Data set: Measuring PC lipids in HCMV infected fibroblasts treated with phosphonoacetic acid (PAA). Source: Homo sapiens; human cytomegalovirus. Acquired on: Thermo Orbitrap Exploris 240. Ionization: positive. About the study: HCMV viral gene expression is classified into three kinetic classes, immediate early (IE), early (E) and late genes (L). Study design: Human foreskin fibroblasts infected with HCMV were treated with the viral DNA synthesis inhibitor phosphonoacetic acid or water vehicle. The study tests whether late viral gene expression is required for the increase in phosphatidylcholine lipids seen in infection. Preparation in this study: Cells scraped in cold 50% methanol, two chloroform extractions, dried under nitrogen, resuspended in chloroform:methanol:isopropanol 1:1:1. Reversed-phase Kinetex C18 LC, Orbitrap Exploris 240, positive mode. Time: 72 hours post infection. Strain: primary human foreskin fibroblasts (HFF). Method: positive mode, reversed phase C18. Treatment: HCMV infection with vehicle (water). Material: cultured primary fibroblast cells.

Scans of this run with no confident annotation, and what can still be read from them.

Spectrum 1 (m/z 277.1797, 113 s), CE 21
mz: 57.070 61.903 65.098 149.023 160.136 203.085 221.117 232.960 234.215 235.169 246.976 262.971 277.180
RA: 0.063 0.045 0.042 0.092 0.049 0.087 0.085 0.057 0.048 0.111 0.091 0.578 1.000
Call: No confident match or formula. The spectrum may be mixed.

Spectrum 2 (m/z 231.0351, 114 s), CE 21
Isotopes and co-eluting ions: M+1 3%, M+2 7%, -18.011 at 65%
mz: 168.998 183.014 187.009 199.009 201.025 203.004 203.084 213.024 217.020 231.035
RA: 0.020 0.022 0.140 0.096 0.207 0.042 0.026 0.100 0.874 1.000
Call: Reads as metal adduct ion. Confidence 0.51.

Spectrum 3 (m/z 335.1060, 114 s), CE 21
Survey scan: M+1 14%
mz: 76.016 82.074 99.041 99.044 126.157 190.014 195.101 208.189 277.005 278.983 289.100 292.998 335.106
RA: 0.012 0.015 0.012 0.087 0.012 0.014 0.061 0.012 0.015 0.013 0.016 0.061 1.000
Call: [M+H]+ of C16H18N2O4S; a weak lead is Penicillin G, CC1(C)SC2C(NC(=O)Cc3ccccc3)C(=O)N2C1C(=O)O or something close to it. A better scan would help confirm this. Confidence 0.67.
Possible structures for C16H18N2O4S [M+H]+ (probability): Penicillin G, CC1(C)SC2C(NC(=O)Cc3ccccc3)C(=O)N2C1C(=O)O, p=67% | benzylpenillic acid, CC1(C)SC2C(C(=O)O)N=C(Cc3ccccc3)N2C1C(=O)O, p=6% | benzylpenicillenic acid, CC(C)(S)C(NC=C1N=C(Cc2ccccc2)OC1=O)C(=O)O, p=5% | CC1(C)SC(C2N=C(Cc3ccccc3)OC2=O)NC1C(=O)O, p=3% | other, p=19%
Fragment ions: 99.044 C5H7O2+ | 195.101 C11H15O3+ | 289.100 C15H17N2O2S+ | 335.106 C16H19N2O4S+ (precursor)

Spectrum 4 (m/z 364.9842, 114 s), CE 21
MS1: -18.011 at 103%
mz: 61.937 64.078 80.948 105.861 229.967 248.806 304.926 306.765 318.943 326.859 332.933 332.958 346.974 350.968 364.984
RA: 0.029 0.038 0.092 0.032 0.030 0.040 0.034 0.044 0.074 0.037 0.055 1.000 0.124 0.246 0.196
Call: Reads as inorganic or metal-containing ion. Confidence 0.80.

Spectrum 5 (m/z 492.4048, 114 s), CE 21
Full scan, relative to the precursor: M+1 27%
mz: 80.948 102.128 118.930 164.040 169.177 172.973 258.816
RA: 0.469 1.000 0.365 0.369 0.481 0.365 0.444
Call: Ion formula probably C30H54NO4+. A better scan would help confirm this. Some main peaks are unassigned, so the spectrum may be mixed.

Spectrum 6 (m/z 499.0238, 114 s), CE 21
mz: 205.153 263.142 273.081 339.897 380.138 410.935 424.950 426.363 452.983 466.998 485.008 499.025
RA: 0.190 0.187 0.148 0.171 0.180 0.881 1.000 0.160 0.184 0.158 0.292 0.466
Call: Reads as inorganic or metal-containing ion. A better scan would help confirm this. Confidence 0.78.

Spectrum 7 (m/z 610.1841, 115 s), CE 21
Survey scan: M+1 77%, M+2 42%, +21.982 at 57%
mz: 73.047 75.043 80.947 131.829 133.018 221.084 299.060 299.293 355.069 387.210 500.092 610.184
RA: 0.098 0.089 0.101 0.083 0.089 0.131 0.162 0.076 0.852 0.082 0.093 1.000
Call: Reads as siloxane background ion. A better scan would help confirm this. Confidence 0.93.

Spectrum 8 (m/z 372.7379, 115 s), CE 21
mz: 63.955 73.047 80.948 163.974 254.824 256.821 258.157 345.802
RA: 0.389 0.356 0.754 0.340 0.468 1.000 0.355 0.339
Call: Reads as inorganic or metal-containing ion. Confidence 0.65.

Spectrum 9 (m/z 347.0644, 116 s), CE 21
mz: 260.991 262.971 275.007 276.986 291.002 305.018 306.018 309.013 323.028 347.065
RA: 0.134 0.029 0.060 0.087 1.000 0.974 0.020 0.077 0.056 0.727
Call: Precursor loses C3H6 to 305.018, C4H8 to 291.002. Formula candidates: C10H19O11S+, score 0.17.

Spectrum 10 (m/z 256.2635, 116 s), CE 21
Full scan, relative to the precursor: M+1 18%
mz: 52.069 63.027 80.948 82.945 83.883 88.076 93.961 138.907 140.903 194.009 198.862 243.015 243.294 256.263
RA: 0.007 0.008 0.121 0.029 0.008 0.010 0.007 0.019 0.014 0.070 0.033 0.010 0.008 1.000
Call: Ion formula probably C16H34NO+. This ion alone may not settle the call.

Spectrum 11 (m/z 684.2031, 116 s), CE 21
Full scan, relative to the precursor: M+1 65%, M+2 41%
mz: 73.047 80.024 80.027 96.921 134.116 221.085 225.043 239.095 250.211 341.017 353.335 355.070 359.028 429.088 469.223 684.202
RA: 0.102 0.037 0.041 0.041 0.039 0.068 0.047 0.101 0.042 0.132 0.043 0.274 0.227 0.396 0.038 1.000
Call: Reads as siloxane background ion. Confidence 0.95.

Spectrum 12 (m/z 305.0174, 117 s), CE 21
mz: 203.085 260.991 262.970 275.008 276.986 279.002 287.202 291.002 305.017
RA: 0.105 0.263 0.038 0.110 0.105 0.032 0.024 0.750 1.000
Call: Reads as metal adduct ion. Confidence 0.82.

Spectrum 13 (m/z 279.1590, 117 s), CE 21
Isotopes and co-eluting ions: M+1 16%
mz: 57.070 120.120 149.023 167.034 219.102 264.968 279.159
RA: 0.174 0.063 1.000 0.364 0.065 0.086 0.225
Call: Tentatively MEHP, CCCCC(CC)COC(=O)c1ccccc1C(=O)O (C16H22O4, [M+H]+). Confidence 0.66.
Possible structures for C16H22O4 [M+H]+ (probability): MEHP, CCCCC(CC)COC(=O)c1ccccc1C(=O)O, p=66% | Octyl hydrogen phthalate, CCCCCCCCOC(=O)c1ccccc1C(=O)O, p=4% | other, p=30%
Fragment ions: 57.070 C4H9+ | 149.023 C8H5O3+ | 167.034 C8H7O4+ | 219.102 C13H15O3+ | 279.159 C16H23O4+ (precursor)

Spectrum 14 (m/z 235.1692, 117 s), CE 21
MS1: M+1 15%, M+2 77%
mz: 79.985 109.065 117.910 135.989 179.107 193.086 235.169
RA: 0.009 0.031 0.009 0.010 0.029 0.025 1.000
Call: C15H23O2+; most likely C15H22O2 as [M+H]+. No structure assigned. Confidence 0.74.
Possible structures for C15H22O2 [M+H]+ (probability): CCCCCCCC(=O)Oc1ccc(C)cc1, p=33% | 2-butyl-3,3,6-trimethyl-2H-1-benzofuran-5-ol, CCCCC1Oc2cc(C)c(O)cc2C1(C)C, p=4% | other, p=63%
Fragment ions: 109.065 C7H9O+ | 179.107 C11H15O2+ | 235.169 C15H23O2+ (precursor)

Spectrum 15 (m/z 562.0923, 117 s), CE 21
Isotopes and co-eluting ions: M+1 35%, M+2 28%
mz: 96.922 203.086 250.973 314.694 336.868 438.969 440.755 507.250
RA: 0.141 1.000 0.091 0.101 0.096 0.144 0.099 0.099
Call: Reads as inorganic or metal-containing ion. Confidence 0.65.

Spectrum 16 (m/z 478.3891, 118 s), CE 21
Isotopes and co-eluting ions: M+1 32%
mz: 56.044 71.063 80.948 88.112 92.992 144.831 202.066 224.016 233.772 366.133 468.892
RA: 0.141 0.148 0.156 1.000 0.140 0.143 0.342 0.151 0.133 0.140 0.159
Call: The ion is C29H52NO4+.

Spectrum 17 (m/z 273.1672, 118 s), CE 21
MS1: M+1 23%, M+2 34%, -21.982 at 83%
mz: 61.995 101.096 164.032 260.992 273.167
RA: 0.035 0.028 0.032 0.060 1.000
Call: Ion formula probably C12H26NaO5+. This ion alone may not settle the call.

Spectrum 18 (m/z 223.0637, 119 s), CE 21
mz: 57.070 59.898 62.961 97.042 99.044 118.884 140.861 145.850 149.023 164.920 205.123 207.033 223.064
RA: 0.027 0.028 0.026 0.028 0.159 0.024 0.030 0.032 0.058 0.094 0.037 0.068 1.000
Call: No annotation.

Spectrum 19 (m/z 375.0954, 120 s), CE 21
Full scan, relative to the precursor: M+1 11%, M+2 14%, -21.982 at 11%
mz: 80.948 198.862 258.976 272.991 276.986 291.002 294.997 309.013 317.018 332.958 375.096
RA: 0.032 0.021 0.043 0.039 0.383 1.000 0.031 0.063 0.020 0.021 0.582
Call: Formula candidates: C20H24BrO2+, score 0.42; C19H16N2NaO5+, score 0.10.
